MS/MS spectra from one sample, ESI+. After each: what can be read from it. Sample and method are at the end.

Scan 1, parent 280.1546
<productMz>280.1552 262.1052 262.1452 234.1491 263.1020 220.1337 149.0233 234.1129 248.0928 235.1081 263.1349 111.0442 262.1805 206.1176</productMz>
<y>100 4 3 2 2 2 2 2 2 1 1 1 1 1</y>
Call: Tentative composition C15H22NO4+. (p = 0.90). Eluted at 1.6 min.
Fragment ions: 280.1552 = precursor | 234.1491 = C14H20NO2+ | 234.1129 = C13H16NO3+ | 220.1337 = C13H18NO2+ | 206.1176 = C12H16NO2+ | 149.0233 = C8H5O3+ | 111.0442 = C6H7O2+

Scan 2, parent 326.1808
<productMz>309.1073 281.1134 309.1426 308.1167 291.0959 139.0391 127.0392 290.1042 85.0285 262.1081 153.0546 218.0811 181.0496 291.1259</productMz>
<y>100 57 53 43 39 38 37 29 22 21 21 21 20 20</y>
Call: Tentative composition C13H28NO8+. The call may need more than this one scan. Eluted at 1.6 min.

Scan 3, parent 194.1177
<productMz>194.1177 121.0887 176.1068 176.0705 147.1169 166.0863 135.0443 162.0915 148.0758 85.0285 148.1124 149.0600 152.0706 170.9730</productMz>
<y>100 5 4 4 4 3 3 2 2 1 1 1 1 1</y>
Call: Ion C11H16NO2+, likely [M+H]+ of C11H15NO2; structure open. (p = 0.87). Eluted at 1.6 min.
Fragment ions: 194.1177 = precursor | 176.1068 = C11H14NO+ | 166.0863 = C9H12NO2+ | 162.0915 = C10H12NO+ | 152.0706 = C8H10NO2+ | 149.0600 = C9H9O2+ | 148.1124 = C10H14N+ | 148.0758 = C9H10NO+ | 135.0443 = C8H7O2+ | 121.0887 = C8H11N+• | 85.0285 = C4H5O2+

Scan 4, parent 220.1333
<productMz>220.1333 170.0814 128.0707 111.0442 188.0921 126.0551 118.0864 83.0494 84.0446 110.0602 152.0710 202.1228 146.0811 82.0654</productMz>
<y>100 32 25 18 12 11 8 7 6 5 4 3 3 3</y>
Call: Ion C13H18NO2+, likely [M+H]+ of C13H17NO2; structure open. (p = 0.79). Eluted at 1.6 min.
Fragment ions: 220.1333 = precursor | 202.1228 = C13H16NO+ | 152.0710 = C8H10NO2+ | 128.0707 = C6H10NO2+ | 126.0551 = C6H8NO2+ | 118.0864 = C5H12NO2+ | 111.0442 = C6H7O2+ | 110.0602 = C6H8NO+ | 84.0446 = C4H6NO+ | 83.0494 = C5H7O+ | 82.0654 = C5H8N+

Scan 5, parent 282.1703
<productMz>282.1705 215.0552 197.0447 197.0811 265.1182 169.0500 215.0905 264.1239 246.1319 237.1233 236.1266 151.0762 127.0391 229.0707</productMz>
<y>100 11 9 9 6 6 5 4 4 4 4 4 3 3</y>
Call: Tentative composition C15H24NO4+. Eluted at 1.6 min.

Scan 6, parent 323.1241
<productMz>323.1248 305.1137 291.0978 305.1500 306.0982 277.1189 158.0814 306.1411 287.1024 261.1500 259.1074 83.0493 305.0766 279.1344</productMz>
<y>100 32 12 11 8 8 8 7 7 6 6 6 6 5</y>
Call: Ion C15H19N2O6+, likely [M+H]+ of C15H18N2O6; structure open. (p = 0.71). Eluted at 1.6 min.
Fragment ions: 323.1248 = precursor | 306.0982 = C15H16NO6+ | 305.1137 = C15H17N2O5+ | 291.0978 = C14H15N2O5+ | 287.1024 = C15H15N2O4+ | 279.1344 = C14H19N2O4+ | 277.1189 = C14H17N2O4+ | 259.1074 = C14H15N2O3+ | 158.0814 = C7H12NO3+ | 83.0493 = C5H7O+

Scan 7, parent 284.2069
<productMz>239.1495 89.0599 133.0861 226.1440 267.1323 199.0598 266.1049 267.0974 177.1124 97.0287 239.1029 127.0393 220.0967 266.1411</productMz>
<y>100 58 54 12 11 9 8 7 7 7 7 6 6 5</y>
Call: Ion C12H30NO6+, likely [M+NH4]+ of C12H26O6; structure open. Likely class: Organooxygen compounds. (p = 0.89). Eluted at 1.6 min.
Possible structures for C12H26O6 [M+NH4]+ (probability): 3,6,9,12,15-Pentaoxaheptadecan-1-ol, CCOCCOCCOCCOCCOCCO (0.41) | not listed (0.59)
Fragment ions: 239.1495 = C10H23O6+ | 133.0861 = C6H13O3+ | 127.0393 = C6H7O3+ | 97.0287 = C5H5O2+ | 89.0599 = C4H9O2+

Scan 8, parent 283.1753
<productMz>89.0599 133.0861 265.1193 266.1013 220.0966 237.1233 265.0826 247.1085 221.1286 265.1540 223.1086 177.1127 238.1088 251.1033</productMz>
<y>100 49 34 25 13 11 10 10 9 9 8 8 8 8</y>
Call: Low-mass fragments fit 133.0861 C6H13O3+, 89.0599 C4H9O2+. No confident formula. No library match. Eluted at 1.7 min.

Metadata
Source given for the study: Ocean Environmental Samples
MS platform: Q Exactive
Method: Q Exactive
Data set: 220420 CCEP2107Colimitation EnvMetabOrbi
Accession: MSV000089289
